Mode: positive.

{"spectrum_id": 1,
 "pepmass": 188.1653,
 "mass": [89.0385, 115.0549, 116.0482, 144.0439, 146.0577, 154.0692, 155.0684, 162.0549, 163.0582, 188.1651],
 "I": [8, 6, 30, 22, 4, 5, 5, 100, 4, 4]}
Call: No formula scored well. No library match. Observed at 3.5 min.

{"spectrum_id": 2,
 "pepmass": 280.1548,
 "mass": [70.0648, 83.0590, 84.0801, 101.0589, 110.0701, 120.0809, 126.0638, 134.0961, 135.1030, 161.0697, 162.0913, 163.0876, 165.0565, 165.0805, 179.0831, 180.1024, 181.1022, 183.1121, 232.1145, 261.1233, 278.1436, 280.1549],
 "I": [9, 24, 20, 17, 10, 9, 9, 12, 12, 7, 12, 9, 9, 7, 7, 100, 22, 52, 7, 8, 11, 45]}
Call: Ion formula probably C15H22NO4+. Observed at 3.4 min.
Peaks:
280.1549 precursor
181.1022 C14H13+ (CH9NO4 lost)
180.1024 C10H14NO2+ (C5H8O2 lost)
162.0913 C10H12NO+ (C5H10O3 lost)
134.0961 C9H12N+ (C6H10O4 lost)
120.0809 C8H10N+ (C7H12O4 lost)
101.0589 C5H9O2+ (C10H13NO2 lost)
84.0801 C5H10N+ (C10H12O4 lost)
70.0648 C4H8N+

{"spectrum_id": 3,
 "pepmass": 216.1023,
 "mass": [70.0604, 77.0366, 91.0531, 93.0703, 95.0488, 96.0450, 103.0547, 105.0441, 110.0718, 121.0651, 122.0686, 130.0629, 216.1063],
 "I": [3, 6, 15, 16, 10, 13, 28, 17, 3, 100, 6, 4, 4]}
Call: Likely formula C13H13NO2 ([M+H]+, ion C13H14NO2+). Observed at 3.2 min.
Peaks:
121.0651 C8H9O+ (C5H5NO lost)
103.0547 C8H7+ (C5H7NO2 lost)
96.0450 C5H6NO+ (C8H8O lost)
95.0488 C6H7O+ (C7H7NO lost)
93.0703 C7H9+ (C6H5NO2 lost)

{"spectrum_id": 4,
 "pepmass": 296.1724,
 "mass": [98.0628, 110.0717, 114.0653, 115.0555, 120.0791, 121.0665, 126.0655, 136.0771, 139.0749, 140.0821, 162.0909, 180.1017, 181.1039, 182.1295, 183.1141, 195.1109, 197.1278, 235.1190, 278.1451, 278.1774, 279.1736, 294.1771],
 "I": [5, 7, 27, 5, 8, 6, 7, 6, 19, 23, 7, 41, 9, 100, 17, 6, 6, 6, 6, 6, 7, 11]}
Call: By mass alone: 126.0655 C5H8N3O+. Ranked ion formulas (unconfirmed): C13H22N5O3+, score 0.16. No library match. Observed at 3.8 min.

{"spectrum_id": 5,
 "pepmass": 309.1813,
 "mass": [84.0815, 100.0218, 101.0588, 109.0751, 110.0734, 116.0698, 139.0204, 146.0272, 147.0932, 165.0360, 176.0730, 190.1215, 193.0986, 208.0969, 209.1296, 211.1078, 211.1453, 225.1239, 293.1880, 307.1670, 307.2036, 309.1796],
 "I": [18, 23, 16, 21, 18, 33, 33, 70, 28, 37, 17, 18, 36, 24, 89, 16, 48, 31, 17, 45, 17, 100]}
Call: By mass alone: 116.0698 C5H10NO2+, 84.0815 C5H10N+. Often a marker: 84.0815 (lysine or pipecolate immonium); isomers are possible. No formula scored well. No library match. Observed at 3.7 min.

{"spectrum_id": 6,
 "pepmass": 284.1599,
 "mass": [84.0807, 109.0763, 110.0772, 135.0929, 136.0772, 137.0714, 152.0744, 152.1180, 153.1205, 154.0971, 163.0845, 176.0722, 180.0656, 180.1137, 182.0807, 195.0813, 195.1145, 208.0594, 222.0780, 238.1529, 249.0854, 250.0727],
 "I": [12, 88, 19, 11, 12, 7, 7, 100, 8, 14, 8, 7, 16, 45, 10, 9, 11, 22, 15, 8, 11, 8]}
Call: Neutral losses: C5H8O4 to 152.1180. By mass alone: 154.0971 C7H12N3O+, 152.1180 C8H14N3+, 137.0714 C7H9N2O+, 109.0763 C6H9N2+, 84.0807 C5H10N+. Ranked ion formulas (unconfirmed): C13H22N3O4+, score 0.47. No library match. Observed at 3.2 min.

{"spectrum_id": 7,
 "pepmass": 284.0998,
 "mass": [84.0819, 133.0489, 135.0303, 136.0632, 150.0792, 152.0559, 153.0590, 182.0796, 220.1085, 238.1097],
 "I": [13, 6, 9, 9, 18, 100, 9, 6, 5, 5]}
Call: Tentatively Guanosine, Nc1nc2c(ncn2C2OC(CO)C(O)C2O)c(=O)[nH]1 or a related isomer (C10H13N5O5, [M+H]+). Observed at 0.7 min.
Peaks:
150.0792 C8H10N2O+•
135.0303 C5H3N4O+ (C5H11NO4 lost)
133.0489 C5H9O4+ (C5H5N5O lost)
Candidates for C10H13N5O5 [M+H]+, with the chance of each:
Guanosine, Nc1nc2c(ncn2C2OC(CO)C(O)C2O)c(=O)[nH]1, p=0.15
none of these, p=0.85

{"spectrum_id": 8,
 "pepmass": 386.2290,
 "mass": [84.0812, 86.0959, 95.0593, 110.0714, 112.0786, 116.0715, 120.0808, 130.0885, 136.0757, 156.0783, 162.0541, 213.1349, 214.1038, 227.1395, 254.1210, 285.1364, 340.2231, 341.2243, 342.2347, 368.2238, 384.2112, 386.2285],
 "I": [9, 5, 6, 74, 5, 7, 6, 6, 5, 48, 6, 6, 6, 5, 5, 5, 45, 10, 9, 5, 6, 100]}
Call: Ion formula probably C18H32N3O6+. Observed at 3.5 min.
Peaks:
386.2285 precursor
340.2231 C17H30N3O4+ (CH2O2 lost)
227.1395 C11H19N2O3+ (C7H13NO3 lost)
214.1038 C5H16N3O6+ (C13H16 lost)
162.0541 C9H8NO2+
136.0757 C8H10NO+
120.0808 C8H10N+
116.0715 C5H10NO2+
110.0714 C5H8N3+
86.0959 C5H12N+
84.0812 C5H10N+

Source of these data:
Sample origin: Rattus norvegicus
Acquired on: impact
Preparation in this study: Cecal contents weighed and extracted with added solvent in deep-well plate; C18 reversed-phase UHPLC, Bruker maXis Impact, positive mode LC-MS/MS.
Material: cecal content
Method: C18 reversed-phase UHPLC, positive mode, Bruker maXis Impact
